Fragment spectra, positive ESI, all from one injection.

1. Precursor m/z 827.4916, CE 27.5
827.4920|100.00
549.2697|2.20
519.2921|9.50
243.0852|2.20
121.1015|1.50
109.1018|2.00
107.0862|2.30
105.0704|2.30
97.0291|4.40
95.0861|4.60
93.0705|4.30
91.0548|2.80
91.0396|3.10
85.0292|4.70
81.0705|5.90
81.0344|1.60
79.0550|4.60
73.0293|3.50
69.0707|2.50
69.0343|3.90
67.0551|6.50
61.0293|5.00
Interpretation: Peaks explained: 81.0705 C6H9+, 67.0551 C5H7+. C45H72NaO12+; most likely C45H72O12 as [M+Na]+. No structure assigned. (p = 0.78).

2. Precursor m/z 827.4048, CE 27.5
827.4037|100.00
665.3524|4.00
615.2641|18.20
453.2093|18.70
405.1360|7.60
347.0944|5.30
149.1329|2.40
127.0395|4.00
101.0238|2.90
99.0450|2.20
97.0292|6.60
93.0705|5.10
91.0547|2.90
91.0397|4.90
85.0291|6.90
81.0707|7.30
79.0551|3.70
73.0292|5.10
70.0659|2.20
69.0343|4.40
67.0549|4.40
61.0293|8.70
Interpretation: Precursor loses C6H10O5 to 665.3524. Low-mass fragments fit 149.1329 C11H17+, 127.0395 C6H7O3+, 101.0238 C4H5O3+, 93.0705 C7H9+, 91.0547 C7H7+. No confident formula. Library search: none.

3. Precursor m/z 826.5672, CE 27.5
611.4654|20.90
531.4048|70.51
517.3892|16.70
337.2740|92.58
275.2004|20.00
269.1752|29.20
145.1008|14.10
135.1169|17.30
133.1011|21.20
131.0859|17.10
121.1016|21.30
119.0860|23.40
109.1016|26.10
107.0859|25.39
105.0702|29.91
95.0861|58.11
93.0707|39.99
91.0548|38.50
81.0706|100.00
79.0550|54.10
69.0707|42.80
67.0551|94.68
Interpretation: Low-mass fragments fit 109.1016 C8H13+, 107.0859 C8H11+, 105.0702 C8H9+, 95.0861 C7H11+, 91.0548 C7H7+. No confident formula. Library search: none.

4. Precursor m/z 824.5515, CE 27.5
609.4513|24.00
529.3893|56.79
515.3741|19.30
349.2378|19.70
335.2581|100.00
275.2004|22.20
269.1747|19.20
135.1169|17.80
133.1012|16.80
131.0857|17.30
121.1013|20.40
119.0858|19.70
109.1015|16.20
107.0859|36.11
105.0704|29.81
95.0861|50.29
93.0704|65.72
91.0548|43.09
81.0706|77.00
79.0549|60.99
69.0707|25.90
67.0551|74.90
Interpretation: Low-mass fragments fit 107.0859 C8H11+, 105.0704 C8H9+, 95.0861 C7H11+, 93.0704 C7H9+, 91.0548 C7H7+. No confident formula. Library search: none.

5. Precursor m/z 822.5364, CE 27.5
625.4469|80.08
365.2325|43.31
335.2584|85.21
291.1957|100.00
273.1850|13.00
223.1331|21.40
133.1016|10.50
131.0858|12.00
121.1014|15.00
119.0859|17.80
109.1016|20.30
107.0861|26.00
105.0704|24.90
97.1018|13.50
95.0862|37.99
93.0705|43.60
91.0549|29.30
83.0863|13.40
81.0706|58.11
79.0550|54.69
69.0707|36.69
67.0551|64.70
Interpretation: C45H76NO12+; most likely C45H72O12 as [M+NH4]+. No structure assigned. (p = 0.74).

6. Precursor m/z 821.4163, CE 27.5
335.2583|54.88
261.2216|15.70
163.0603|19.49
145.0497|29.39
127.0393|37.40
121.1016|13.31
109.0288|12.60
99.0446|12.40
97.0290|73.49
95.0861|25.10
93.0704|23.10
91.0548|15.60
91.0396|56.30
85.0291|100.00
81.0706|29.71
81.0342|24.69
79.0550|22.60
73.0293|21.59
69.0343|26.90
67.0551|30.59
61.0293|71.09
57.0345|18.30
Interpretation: Fragment formulas: 97.0290 C5H5O2+, 85.0291 C4H5O2+. Ion formula probably C39H65O18+. (p = 0.56).

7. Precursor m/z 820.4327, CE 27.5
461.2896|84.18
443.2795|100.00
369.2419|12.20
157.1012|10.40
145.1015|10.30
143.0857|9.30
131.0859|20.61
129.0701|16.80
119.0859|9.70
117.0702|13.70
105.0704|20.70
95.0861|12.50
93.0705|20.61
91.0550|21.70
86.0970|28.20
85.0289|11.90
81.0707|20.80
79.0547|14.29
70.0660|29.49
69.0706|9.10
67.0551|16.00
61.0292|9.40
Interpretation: Main product ions: 461.2896 C27H41O6+, 443.2795 C27H39O5+, 91.0550 C7H7+, 81.0707 C6H9+. Ion formula probably C39H66NO17+. (p = 0.63).

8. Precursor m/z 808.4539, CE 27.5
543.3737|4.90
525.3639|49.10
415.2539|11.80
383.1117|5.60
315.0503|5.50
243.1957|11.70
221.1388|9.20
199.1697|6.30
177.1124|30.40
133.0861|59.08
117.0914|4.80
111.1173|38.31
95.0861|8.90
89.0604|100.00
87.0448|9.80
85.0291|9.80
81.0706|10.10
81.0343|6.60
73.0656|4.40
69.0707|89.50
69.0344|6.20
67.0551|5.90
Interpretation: Low-mass fragments fit 133.0861 C6H13O3+, 111.1173 C8H15+, 95.0861 C7H11+, 89.0604 C4H9O2+. No confident formula. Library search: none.

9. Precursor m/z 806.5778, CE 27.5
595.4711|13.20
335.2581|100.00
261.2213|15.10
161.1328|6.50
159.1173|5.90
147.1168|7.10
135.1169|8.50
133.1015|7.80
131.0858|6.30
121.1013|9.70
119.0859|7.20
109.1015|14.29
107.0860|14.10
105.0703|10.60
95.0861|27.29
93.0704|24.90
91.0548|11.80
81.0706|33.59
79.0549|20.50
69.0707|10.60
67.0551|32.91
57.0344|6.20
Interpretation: Low-mass fragments fit 109.1015 C8H13+, 107.0860 C8H11+, 95.0861 C7H11+, 93.0704 C7H9+, 91.0548 C7H7+. No confident formula. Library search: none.

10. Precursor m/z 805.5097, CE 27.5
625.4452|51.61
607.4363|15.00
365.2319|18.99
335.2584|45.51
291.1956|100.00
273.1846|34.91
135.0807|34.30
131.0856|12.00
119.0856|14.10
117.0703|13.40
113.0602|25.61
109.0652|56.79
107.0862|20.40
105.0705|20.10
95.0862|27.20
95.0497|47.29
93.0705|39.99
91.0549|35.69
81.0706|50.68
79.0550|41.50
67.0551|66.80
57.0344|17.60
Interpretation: Main product ions: 291.1956 C18H27O3+, 67.0551 C5H7+. Ion formula probably C45H73O12+. (p = 0.53).

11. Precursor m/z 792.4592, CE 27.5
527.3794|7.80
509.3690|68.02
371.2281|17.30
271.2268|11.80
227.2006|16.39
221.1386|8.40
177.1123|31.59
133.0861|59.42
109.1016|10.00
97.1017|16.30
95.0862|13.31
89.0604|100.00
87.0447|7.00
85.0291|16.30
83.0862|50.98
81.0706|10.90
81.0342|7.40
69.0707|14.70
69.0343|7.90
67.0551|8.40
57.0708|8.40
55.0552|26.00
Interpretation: Low-mass fragments fit 133.0861 C6H13O3+, 109.1016 C8H13+, 97.1017 C7H13+, 95.0862 C7H11+, 89.0604 C4H9O2+. No confident formula. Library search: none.

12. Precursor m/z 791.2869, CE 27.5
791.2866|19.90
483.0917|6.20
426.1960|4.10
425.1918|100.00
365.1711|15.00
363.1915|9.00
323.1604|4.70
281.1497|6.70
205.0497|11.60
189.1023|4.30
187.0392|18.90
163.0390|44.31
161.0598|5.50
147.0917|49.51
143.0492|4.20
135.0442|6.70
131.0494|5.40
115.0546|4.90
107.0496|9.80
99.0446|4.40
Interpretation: Low-mass fragments fit 147.0917 C9H11N2+, 107.0496 C7H7O+. No confident formula. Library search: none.

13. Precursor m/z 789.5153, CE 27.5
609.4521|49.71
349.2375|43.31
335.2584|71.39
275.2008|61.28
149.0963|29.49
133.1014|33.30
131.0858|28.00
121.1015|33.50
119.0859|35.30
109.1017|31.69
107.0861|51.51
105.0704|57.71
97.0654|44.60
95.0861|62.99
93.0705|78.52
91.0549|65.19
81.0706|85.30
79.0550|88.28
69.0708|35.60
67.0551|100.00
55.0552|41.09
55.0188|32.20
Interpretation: Precursor loses C6H12O6 to 609.4521. Low-mass fragments fit 107.0861 C8H11+, 105.0704 C8H9+, 95.0861 C7H11+, 93.0705 C7H9+, 91.0549 C7H7+. No confident formula. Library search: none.

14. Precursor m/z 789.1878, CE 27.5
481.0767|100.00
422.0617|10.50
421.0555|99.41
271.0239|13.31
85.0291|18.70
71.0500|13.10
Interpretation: Fragment formulas: 481.0767 C24H17O11+, 421.0555 C22H13O9+, 85.0291 C4H5O2+. Ion formula probably C36H37O20+. (p = 0.73).

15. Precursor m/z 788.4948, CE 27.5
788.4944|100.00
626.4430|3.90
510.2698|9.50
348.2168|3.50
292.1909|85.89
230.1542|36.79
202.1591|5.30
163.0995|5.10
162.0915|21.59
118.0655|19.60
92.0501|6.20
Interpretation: Low-mass fragments fit 118.0655 C8H8N+, 92.0501 C6H6N+. No confident formula. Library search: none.

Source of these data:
Species named by the depositors: Ficus carica
Acquired on: Q Exactive
Data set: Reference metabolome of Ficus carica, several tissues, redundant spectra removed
